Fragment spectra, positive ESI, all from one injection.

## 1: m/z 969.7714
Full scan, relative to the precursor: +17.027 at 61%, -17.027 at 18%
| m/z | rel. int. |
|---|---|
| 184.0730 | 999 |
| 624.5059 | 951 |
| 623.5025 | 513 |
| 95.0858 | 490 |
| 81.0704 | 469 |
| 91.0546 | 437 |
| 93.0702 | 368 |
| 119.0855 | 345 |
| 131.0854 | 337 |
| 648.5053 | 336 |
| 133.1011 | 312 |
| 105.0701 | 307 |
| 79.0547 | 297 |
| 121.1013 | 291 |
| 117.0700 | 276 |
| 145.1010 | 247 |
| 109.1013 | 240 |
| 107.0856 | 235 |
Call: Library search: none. Formula: undetermined. Small ions: 145.1010 C11H13+, 133.1011 C10H13+, 131.0854 C10H11+, 121.1013 C9H13+, 119.0855 C9H11+, 117.0700 C9H9+, 109.1013 C8H13+, 107.0856 C8H11+, 105.0701 C8H9+, 95.0858 C7H11+, 93.0702 C7H9+, 91.0546 C7H7+, 81.0704 C6H9+, 79.0547 C6H7+. Observed at 933 s. Collision energy 25.

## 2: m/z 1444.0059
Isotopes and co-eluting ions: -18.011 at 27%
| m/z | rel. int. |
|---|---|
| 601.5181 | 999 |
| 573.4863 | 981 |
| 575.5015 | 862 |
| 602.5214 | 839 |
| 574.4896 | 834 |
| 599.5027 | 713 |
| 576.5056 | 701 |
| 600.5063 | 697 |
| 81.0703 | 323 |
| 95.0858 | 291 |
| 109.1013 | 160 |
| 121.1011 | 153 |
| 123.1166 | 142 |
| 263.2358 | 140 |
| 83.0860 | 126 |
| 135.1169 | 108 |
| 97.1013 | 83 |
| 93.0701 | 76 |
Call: Ion formula C79H146NO17P2+; adduct and structure open. The selected precursor is its M+1 isotope peak. Observed at 931 s. Collision energy 25.

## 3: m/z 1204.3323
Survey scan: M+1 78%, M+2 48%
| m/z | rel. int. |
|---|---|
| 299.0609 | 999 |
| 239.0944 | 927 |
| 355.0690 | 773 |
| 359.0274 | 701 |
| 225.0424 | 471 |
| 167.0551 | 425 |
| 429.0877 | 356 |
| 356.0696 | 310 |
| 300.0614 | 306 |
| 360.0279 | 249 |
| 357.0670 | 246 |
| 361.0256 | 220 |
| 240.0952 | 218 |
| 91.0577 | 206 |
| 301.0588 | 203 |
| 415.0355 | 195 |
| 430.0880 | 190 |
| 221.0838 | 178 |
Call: Reads as siloxane background ion. Estimated probability 0.95. Observed at 936 s. Collision energy 25.

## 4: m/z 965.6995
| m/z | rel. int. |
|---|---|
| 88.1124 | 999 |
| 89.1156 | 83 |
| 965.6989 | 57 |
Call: Ion formula C61H98KO6+; adduct and structure open. Another ion of the same compound would help confirm this. Some main peaks are unassigned, so the spectrum may be mixed. The spectrum may be mixed. Observed at 933 s. Collision energy 25.

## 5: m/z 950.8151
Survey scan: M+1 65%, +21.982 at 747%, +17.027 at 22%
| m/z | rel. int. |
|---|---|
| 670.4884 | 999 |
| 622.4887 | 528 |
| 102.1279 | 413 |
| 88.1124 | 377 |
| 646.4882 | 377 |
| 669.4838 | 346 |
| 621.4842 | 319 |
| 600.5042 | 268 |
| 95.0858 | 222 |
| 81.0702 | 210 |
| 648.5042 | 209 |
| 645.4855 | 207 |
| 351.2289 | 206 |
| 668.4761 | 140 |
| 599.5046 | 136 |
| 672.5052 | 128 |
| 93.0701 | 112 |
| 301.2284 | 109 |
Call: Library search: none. Formula: undetermined. Small ions: 102.1279 C6H16N+, 95.0858 C7H11+, 93.0701 C7H9+, 88.1124 C5H14N+, 81.0702 C6H9+. Observed at 936 s. Collision energy 25.

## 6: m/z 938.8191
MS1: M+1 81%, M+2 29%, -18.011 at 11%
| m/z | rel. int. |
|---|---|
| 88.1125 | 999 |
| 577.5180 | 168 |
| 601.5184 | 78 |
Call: Tentative composition C60H108NO6+. Estimated probability 0.58. Observed at 937 s. Collision energy 25.
Annotated peaks: 577.5180 = C37H69O4+; 601.5184 = C39H69O4+

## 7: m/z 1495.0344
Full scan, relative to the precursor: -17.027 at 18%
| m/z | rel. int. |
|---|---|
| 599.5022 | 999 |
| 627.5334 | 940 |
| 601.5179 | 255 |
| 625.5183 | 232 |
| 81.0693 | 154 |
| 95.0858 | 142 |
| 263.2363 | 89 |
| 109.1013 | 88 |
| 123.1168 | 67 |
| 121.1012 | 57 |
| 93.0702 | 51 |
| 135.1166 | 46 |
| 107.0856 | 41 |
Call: Tentative composition C83H150NO17P2+. Some main peaks are unassigned, so the spectrum may be mixed. Observed at 935 s. Collision energy 25.

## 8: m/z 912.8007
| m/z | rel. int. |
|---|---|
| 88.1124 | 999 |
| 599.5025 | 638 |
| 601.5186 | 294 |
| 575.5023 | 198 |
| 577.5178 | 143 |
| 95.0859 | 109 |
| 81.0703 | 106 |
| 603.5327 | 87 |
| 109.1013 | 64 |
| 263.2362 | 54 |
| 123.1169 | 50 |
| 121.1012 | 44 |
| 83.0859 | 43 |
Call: Tentative composition C58H106NO6+. Estimated probability 0.85. The spectrum may be mixed. Observed at 940 s. Collision energy 25.
Annotated peaks: 81.0703 = C6H9+; 83.0859 = C6H11+; 95.0859 = C7H11+; 109.1013 = C8H13+; 121.1012 = C9H13+; 123.1169 = C9H15+; 575.5023 = C37H67O4+; 577.5178 = C37H69O4+; 599.5025 = C39H67O4+; 601.5186 = C39H69O4+

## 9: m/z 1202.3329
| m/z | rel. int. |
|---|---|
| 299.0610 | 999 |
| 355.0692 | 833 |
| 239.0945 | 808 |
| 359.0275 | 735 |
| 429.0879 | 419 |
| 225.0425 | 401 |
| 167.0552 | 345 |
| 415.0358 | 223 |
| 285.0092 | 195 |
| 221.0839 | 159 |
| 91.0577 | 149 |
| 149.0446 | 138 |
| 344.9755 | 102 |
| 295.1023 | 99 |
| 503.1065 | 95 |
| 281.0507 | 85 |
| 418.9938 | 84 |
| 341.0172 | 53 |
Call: Reads as siloxane background ion. Estimated probability 0.95. Observed at 936 s. Collision energy 25.

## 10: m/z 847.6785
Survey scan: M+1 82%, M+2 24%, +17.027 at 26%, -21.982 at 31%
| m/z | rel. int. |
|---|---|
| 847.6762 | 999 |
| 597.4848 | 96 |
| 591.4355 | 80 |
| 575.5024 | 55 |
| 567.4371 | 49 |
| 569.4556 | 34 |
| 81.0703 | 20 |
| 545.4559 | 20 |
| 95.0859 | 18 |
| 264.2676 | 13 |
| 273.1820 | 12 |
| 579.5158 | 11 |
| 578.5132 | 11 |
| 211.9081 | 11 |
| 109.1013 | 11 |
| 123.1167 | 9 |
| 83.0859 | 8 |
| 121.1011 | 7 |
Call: Tentative composition C53H92NaO6+. Observed at 940 s. Collision energy 25.
Annotated peaks: 81.0703 = C6H9+; 83.0859 = C6H11+; 95.0859 = C7H11+; 109.1013 = C8H13+; 121.1011 = C9H13+; 123.1167 = C9H15+; 273.1820 = C16H26NaO2+; 567.4371 = C35H60NaO4+; 579.5158 = C40H67O2+; 597.4848 = C37H66NaO4+; 847.6762 = precursor

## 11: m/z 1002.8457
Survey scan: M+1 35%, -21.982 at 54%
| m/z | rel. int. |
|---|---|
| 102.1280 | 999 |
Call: Tentative composition C65H112NO6+. Estimated probability 0.73. Observed at 934 s. Collision energy 25.

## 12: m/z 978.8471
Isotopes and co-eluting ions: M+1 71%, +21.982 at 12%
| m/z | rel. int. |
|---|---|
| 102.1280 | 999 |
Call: Ion formula C63H112NO6+; adduct and structure open. This scan alone may not settle the call. Estimated probability 0.90. Observed at 930 s. Collision energy 25.
Annotated peaks: 102.1280 = C6H16N+

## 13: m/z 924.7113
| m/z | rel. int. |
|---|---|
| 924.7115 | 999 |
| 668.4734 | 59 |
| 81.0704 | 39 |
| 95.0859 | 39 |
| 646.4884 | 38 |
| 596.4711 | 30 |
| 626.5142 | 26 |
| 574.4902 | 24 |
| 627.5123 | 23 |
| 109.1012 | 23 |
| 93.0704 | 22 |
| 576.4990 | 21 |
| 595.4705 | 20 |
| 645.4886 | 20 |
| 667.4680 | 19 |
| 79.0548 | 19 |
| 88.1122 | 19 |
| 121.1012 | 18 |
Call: Tentative composition C59H96NaO6+. The selected precursor is its M+1 isotope peak. Estimated probability 0.88. The spectrum may be mixed. Observed at 939 s. Collision energy 25.

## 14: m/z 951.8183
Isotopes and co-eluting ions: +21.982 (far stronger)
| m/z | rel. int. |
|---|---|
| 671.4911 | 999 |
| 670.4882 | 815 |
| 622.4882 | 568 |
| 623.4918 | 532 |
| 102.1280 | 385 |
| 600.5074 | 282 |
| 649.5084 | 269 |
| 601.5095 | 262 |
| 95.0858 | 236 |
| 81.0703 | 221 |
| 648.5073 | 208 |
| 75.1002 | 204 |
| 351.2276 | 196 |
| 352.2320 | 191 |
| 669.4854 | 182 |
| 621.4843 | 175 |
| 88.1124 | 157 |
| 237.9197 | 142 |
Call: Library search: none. Formula: undetermined. Small ions: 102.1280 C6H16N+, 95.0858 C7H11+, 88.1124 C5H14N+, 81.0703 C6H9+. Observed at 932 s. Collision energy 25.

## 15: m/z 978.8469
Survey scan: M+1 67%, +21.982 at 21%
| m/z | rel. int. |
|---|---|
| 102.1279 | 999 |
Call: Tentative composition C63H112NO6+. Estimated probability 0.84. Observed at 937 s. Collision energy 25.

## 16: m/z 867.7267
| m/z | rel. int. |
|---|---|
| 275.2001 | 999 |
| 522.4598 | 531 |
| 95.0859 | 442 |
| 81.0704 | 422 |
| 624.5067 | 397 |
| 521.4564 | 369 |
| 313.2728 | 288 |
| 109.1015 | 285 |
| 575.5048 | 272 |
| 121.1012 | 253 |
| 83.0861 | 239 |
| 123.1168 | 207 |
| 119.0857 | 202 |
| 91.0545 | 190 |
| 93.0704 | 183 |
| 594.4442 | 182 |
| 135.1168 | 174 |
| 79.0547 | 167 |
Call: Tentative composition C55H96NO6+. Observed at 939 s. Collision energy 25.

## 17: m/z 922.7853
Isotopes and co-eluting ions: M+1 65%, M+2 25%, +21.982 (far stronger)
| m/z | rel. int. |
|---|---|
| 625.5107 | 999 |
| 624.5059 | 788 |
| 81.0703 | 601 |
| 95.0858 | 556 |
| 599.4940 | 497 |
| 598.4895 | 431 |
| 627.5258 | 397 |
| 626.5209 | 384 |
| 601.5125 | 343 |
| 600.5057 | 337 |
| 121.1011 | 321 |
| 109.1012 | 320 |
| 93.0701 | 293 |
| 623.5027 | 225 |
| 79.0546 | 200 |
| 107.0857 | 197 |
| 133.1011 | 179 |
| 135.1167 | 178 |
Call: Tentative composition C59H104NO6+. Likely class: Glycerolipids. Estimated probability 0.87. Observed at 936 s. Collision energy 25.
Annotated peaks: 79.0546 = C6H7+; 81.0703 = C6H9+; 93.0701 = C7H9+; 95.0858 = C7H11+; 107.0857 = C8H11+; 109.1012 = C8H13+; 121.1011 = C9H13+; 133.1011 = C10H13+; 135.1167 = C10H15+; 599.4940 = C38H65NO4+•; 623.5027 = C41H67O4+; 625.5107 = C40H67NO4+•; 627.5258 = C40H69NO4+•

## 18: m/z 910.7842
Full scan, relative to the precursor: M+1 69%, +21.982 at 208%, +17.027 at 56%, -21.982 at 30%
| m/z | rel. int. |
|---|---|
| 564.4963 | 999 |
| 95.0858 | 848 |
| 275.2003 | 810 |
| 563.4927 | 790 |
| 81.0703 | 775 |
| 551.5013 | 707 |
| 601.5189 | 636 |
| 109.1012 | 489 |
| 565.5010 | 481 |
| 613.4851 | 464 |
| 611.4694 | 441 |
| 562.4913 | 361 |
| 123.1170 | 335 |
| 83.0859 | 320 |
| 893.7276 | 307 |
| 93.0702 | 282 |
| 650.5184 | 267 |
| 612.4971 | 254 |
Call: Tentative composition C58H104NO6+. The call may need more than this one scan. Estimated probability 0.78. Observed at 941 s. Collision energy 25.
Annotated peaks: 81.0703 = C6H9+; 83.0859 = C6H11+; 93.0702 = C7H9+; 95.0858 = C7H11+; 109.1012 = C8H13+; 123.1170 = C9H15+; 275.2003 = C18H27O2+; 563.4927 = C35H65NO4+•; 601.5189 = C39H69O4+; 611.4694 = C39H63O5+; 612.4971 = C39H66NO4+; 613.4851 = C39H65O5+

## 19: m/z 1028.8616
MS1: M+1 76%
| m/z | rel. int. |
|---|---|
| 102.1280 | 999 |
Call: Tentative composition C67H114NO6+. This scan alone may not settle the call. Estimated probability 0.77. Observed at 939 s. Collision energy 25.

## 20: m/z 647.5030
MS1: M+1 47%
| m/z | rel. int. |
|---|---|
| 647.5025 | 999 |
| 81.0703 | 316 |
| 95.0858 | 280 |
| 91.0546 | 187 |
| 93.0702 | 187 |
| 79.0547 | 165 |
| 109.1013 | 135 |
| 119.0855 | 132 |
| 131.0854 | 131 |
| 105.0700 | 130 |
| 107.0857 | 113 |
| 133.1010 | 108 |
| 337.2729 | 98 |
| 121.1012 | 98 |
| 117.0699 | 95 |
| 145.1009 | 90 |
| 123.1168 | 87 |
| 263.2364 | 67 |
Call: Ion C43H67O4+, likely [M+H-H2O]+ of C43H68O5; structure open. Estimated probability 0.86. Observed at 932 s. Collision energy 25.
Annotated peaks: 79.0547 = C6H7+; 81.0703 = C6H9+; 91.0546 = C7H7+; 93.0702 = C7H9+; 95.0858 = C7H11+; 105.0700 = C8H9+; 107.0857 = C8H11+; 109.1013 = C8H13+; 117.0699 = C9H9+; 119.0855 = C9H11+; 121.1012 = C9H13+; 123.1168 = C9H15+; 131.0854 = C10H11+; 133.1010 = C10H13+; 145.1009 = C11H13+; 263.2364 = C18H31O+; 647.5025 = precursor

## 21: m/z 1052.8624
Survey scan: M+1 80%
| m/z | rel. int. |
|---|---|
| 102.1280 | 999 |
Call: Tentative composition C69H114NO6+. This scan alone may not settle the call. Estimated probability 0.73. Observed at 937 s. Collision energy 25.

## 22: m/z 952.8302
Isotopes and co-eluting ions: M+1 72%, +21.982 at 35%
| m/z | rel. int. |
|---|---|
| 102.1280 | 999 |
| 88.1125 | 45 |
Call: Tentative composition C61H110NO6+. Estimated probability 0.69. Observed at 939 s. Collision energy 25.

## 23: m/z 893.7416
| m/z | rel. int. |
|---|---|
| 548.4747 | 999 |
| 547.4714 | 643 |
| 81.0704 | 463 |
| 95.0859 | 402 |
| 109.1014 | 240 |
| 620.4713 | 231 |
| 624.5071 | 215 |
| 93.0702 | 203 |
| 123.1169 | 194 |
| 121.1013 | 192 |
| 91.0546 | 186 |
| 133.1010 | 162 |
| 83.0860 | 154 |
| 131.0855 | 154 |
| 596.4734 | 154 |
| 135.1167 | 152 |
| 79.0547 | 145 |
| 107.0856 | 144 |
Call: Ion formula C57H98NO6+; adduct and structure open. Likely class: Glycerolipids. The selected precursor is its M+1 isotope peak. Estimated probability 0.96. Observed at 934 s. Collision energy 25.

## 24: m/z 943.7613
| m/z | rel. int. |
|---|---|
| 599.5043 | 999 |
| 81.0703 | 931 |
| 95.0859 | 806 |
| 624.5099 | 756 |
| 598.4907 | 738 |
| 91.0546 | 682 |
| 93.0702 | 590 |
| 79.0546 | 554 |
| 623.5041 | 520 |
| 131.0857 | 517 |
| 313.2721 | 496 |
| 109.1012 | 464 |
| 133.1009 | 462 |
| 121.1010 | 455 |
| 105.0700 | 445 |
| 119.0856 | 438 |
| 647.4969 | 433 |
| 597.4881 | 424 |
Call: Tentative composition C61H100NO6+. Observed at 934 s. Collision energy 25.

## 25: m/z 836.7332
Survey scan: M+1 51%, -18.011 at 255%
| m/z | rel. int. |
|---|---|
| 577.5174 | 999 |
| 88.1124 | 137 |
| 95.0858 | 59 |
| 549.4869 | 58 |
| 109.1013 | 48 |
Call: Tentative composition C51H98NO7+. The call may need more than this one scan. Observed at 940 s. Collision energy 25.

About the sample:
Organism: Mus musculus
Instrument: Thermo Q Exactive Plus Orbitrap
Study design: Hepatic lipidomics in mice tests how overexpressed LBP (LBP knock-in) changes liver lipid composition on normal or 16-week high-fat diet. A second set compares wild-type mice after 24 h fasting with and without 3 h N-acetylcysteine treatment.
Genotype: wild type
Material: liver
Time: 3 h NAC
Treatment: 24 h fasting then N-acetylcysteine
Method: positive mode, reversed phase C18
Dataset: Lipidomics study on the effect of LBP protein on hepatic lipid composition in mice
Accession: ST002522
